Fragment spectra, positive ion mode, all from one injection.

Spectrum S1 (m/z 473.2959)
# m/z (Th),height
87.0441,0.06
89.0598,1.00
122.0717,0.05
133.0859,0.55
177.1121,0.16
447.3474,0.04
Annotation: Likely formula C21H44O11 ([M+H]+, ion C21H45O11+). tR 4.4 min.
Possible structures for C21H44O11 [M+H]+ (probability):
  COCCOCCOCCOCCOCCOCCOCCOCCOCCOCCO (0.30)
  CC(O)COCCOCCOCCOCCOCCOCCOCCOCCOCCO (0.09)
  OCCCOCCOCCOCCOCCOCCOCCOCCOCCOCCO (in silico) (0.06)
  something else (0.55)
Annotated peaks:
  87.0441 C4H7O2+
  89.0598 C4H9O2+
  133.0859 C6H13O3+
  177.1121 C8H17O4+

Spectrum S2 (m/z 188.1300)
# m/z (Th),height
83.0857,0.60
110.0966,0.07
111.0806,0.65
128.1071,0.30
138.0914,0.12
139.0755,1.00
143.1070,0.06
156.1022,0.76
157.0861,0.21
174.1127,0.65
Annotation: Fragments with one fitting formula: 174.1127 C8H16NO3+, 157.0861 C8H13O3+, 156.1022 C8H14NO2+, 143.1070 C8H15O2+, 128.1071 C7H14NO+, 111.0806 C7H11O+, 110.0966 C7H12N+, 83.0857 C6H11+. No confident formula. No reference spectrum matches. tR 4.5 min.

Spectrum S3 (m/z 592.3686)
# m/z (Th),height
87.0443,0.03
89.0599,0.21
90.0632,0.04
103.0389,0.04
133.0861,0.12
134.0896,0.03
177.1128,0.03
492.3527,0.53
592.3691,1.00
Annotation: Likely formula C28H51N5O7 ([M+Na]+, ion C28H51N5NaO7+). Another ion of the same compound would help confirm this. tR 4.5 min.
Annotated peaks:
  87.0443 C4H7O2+
  103.0389 C4H7O3+
  492.3527 C24H47N5NaO4+
  592.3691 C28H51N5NaO7+ precursor

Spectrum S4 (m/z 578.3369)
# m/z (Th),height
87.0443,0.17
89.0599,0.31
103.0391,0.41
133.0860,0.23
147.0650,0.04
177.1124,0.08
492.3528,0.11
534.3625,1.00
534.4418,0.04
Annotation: Fragments with one fitting formula: 133.0860 C6H13O3+, 103.0391 C4H7O3+, 89.0599 C4H9O2+, 87.0443 C4H7O2+. Ranked ion formulas (unconfirmed): C28H52NO9S+ 0.31. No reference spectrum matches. tR 4.5 min.

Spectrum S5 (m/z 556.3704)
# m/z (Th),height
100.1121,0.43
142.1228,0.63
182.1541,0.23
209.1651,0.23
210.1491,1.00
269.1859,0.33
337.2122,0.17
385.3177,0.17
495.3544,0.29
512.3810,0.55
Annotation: Likely formula C27H49N5O7 ([M+H]+, ion C27H50N5O7+). tR 4.4 min.
Annotated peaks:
  100.1121 C6H14N+
  142.1228 C8H16NO+
  182.1541 C11H20NO+
  209.1651 C12H21N2O+
  210.1491 C12H20NO2+
  269.1859 C14H25N2O3+
  337.2122 C18H29N2O4+
  385.3177 C20H41N4O3+
  495.3544 C26H47N4O5+ (loss of CH3NO2)
  512.3810 C26H50N5O5+ (loss of CO2)

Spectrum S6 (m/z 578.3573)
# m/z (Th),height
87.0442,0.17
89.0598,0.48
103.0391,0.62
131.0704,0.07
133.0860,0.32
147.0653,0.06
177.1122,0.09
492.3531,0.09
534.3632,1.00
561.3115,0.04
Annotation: Fragments with one fitting formula: 147.0653 C6H11O4+, 133.0860 C6H13O3+, 131.0704 C6H11O3+, 103.0391 C4H7O3+, 89.0598 C4H9O2+, 87.0442 C4H7O2+. No confident formula. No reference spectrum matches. tR 4.5 min.

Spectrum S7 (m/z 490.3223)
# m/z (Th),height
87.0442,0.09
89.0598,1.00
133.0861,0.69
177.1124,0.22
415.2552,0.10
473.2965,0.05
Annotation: Likely COCCOCCOCCOCCOCCOCCOCCOCCOCCOCCO (C21H44O11, [M+NH4]+). Likely class: Organooxygen compounds. tR 4.4 min.
Possible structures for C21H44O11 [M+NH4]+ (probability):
  COCCOCCOCCOCCOCCOCCOCCOCCOCCOCCO (0.72)
  something else (0.28)
Annotated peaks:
  87.0442 C4H7O2+
  89.0598 C4H9O2+
  133.0861 C6H13O3+
  177.1124 C8H17O4+
  415.2552 C18H39O10+ from *OCCOCCOCCOCCOCCOCCOCCOCCOCCO
  473.2965 C21H45O11+ (loss of NH3)

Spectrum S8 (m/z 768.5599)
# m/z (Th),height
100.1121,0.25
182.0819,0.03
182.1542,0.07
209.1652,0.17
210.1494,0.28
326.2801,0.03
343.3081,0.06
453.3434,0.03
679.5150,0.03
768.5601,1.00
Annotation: Fragments with one fitting formula: 100.1121 C6H14N+. No confident formula. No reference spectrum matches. tR 4.5 min.

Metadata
Sample origin: Pseudo-nitzschia multiseries
MS platform: Q-Exactive
This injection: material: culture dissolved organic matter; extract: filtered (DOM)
Dataset: Pseudonitzschia Metabolomes
